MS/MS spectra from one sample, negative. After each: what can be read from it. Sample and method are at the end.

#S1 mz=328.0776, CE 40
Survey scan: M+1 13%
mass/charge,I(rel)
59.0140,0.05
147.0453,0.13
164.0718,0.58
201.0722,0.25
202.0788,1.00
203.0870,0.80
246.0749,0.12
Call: By mass alone: 59.0140 C2H3O2-. Candidate ion formulas, none certain: C14H19NO4PS- (score 0.08, explains 76%). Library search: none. RT 134 s.

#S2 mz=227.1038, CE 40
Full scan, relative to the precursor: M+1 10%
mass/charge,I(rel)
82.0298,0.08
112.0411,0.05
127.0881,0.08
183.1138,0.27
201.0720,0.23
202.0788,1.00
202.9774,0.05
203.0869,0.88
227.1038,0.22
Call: Precursor loses CO2 to 183.1138. By mass alone: 127.0881 C6H11N2O-, 82.0298 C4H4NO-. No formula scored well. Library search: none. RT 135 s.

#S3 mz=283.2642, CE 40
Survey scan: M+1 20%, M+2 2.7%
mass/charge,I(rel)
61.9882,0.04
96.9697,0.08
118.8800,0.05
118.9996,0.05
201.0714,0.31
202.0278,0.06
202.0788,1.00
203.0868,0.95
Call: The ion is C18H35O2-. Some main peaks are unassigned, so the spectrum may be mixed. RT 135 s.

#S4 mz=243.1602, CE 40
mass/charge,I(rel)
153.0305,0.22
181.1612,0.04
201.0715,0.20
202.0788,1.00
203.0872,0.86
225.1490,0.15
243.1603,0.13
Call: Best ion formula, uncertain: C13H23O4-. Some main peaks are unassigned, so the spectrum may be mixed. The spectrum may be mixed. RT 136 s.

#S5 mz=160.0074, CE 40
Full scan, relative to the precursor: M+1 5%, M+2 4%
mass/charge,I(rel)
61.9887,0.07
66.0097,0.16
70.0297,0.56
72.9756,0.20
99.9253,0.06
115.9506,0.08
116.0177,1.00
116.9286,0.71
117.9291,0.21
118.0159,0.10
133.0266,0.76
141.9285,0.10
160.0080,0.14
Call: Best ion formula, uncertain: C5H6NO3S-. RT 139 s.

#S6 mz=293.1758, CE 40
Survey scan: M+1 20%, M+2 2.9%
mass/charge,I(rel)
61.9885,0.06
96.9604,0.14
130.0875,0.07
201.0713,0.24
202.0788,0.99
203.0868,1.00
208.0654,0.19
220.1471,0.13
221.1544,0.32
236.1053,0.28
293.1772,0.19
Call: Best ion formula, uncertain: C17H25O4-. Some main peaks are unassigned, so the spectrum may be mixed. RT 140 s.

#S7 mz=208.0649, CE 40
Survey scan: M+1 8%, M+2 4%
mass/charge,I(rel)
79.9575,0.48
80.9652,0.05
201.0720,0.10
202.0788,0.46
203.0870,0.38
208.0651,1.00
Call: Best structure, with high confidence: 3[N-Morpholino]propane sulfonic acid, O=S(=O)(O)CCCN1CCOCC1 (C7H15NO4S, [M-H]-). RT 141 s.

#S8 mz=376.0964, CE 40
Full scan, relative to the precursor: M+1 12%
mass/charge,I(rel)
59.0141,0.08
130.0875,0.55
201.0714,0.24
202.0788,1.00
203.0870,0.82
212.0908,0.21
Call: By mass alone: 130.0875 C6H12NO2-, 59.0141 C2H3O2-. No formula scored well. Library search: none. RT 141 s.

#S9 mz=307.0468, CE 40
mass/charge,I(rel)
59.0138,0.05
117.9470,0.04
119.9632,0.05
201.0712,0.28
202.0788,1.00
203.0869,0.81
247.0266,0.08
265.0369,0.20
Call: Precursor loses C2H2O to 265.0369. By mass alone: 59.0138 C2H3O2-. No formula scored well. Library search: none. RT 141 s.

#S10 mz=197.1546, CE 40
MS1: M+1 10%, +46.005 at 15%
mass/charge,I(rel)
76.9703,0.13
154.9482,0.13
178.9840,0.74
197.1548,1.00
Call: Best ion formula, uncertain: C12H21O2-. RT 141 s.

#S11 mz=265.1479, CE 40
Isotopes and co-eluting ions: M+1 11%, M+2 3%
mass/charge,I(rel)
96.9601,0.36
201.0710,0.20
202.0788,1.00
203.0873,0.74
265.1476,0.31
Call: The ion is C12H25O4S-. Some main peaks are unassigned, so the spectrum may be mixed. RT 142 s.

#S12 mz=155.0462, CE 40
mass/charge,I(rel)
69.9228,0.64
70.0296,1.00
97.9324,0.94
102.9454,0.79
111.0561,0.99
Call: The ion is C6H7N2O3-. The spectrum may be mixed. RT 144 s.

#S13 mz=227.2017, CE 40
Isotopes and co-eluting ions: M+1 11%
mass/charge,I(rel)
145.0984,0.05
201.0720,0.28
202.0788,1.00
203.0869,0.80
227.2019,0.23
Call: The ion is C14H27O2-. Some main peaks are unassigned, so the spectrum may be mixed. RT 145 s.

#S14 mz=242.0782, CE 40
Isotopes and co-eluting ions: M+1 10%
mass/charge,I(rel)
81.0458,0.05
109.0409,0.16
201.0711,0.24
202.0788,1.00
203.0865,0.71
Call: By mass alone: 109.0409 C5H5N2O-, 81.0458 C4H5N2-. No formula scored well. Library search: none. RT 146 s.

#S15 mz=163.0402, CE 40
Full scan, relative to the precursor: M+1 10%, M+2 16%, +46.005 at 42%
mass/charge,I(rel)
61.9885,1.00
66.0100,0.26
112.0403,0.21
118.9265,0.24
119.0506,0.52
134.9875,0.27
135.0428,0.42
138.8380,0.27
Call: The ion is C9H7O3-. RT 146 s.

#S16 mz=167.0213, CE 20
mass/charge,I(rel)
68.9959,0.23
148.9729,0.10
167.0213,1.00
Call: The ion is C4H8NO4S-. What was isolated is the M+1 isotope of that ion. The spectrum may be mixed. RT 148 s.

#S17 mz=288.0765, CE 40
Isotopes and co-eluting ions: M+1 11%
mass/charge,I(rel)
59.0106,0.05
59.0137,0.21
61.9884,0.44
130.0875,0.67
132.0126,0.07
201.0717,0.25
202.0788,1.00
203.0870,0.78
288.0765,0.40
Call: By mass alone: 130.0875 C6H12NO2-, 59.0137 C2H3O2-. No formula scored well. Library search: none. RT 150 s.

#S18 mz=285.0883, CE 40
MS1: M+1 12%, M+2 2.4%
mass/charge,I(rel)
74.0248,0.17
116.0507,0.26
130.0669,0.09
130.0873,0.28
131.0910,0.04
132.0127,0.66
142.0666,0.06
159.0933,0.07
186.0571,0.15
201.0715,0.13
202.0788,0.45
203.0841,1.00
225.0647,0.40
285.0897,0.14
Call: By mass alone: 159.0933 C10H11N2-, 142.0666 C10H8N-, 130.0873 C6H12NO2-, 116.0507 C8H6N-, 74.0248 C2H4NO2-. Commonly read as 74.0248 (glycinate), though other structures fit. No formula scored well. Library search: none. RT 152 s.

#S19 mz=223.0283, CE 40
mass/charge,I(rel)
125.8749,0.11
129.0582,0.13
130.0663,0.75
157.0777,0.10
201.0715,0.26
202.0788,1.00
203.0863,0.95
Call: By mass alone: 130.0663 C9H8N-. No formula scored well. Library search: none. RT 152 s.

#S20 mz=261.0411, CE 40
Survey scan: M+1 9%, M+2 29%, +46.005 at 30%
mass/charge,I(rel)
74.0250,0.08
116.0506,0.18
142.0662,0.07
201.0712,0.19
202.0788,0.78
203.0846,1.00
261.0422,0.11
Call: By mass alone: 74.0250 C2H4NO2-. No formula scored well. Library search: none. RT 152 s.

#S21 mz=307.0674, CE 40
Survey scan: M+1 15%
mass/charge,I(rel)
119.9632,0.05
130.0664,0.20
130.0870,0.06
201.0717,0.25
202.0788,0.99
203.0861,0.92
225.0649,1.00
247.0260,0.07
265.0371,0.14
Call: No formula scored well. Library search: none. RT 153 s.

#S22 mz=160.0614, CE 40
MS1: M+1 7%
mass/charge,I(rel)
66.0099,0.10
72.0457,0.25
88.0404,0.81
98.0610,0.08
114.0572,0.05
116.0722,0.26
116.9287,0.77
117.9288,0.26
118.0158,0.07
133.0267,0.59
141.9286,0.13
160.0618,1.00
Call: The ion is C6H10NO4-. RT 154 s.

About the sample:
Instrument: Thermo Orbitrap Exploris 120
Preparation in this study: Cells extracted with cold 80% methanol, sonicated, dried and reconstituted. HILIC (Z-HILIC) LC with Orbitrap Exploris 120, negative ESI, full scan m/z 70-1050 at 120000 resolution, data-dependent MS2.
Run type: pooled QC
This injection: chromatography: HILIC; Atlantis Premier BEH Z-HILIC Column (2.1 × 100 mm, 1.7 μm); material: Tumor cells
Study: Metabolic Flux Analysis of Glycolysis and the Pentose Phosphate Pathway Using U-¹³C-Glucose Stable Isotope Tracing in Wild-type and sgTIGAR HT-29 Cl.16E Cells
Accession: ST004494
